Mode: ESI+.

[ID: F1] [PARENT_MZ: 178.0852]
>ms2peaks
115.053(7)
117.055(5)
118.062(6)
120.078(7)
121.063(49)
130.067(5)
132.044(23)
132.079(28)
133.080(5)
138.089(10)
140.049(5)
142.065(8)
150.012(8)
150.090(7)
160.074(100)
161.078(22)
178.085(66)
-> Tentative composition C10H12NO2+. The call may need more than this one scan. It comes off at 100 s.
Peaks:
  178.085 C10H12NO2+ precursor
  160.074 C10H10NO+ (loss of H2O)
  150.090 C9H12NO+ (loss of CO)
  142.065 C10H8N+ (loss of 2 H2O)
  132.079 C9H10N+ (loss of CH2O2)
  132.044 C8H6NO+ (loss of C2H6O)
  115.053 C9H7+ (loss of CH5NO2)

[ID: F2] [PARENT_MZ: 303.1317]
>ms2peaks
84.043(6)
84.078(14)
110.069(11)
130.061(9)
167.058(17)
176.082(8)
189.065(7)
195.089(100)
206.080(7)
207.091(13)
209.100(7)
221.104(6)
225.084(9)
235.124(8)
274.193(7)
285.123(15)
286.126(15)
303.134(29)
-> Tentative composition C14H20N2NaO4+. The call may need more than this one scan. It comes off at 117 s.
Peaks:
  286.126 C14H19N2NaO3+•
  225.084 C8H14N2NaO4+ (loss of C6H6)
  207.091 C14H11N2+ (loss of H9NaO4)
  195.089 C11H12N2Na+
  189.065 C10H9N2O2+
  167.058 C9H8N2Na+
  130.061 C7H9NNa+
  84.043 C4H6NO+

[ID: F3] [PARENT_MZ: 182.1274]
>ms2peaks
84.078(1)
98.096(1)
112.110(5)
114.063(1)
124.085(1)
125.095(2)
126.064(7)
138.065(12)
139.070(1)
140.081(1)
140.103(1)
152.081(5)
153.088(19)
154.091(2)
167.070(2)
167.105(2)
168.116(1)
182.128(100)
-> The ion is C9H16N3O+. This scan alone may not settle the call. It comes off at 138 s.

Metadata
Organism listed for the study: Homo sapiens
Mass spectrometer: maXis
Study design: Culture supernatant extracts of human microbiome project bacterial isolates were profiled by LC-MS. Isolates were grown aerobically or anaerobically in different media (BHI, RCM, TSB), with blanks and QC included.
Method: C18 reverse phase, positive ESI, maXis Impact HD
Extract: SPE, 100% methanol elution
Medium: reinforced clostridial medium
Setting: anaerobic
Material: culture supernatant
Project: HMP cultures full set
Tags: bacteria, cultures, gut
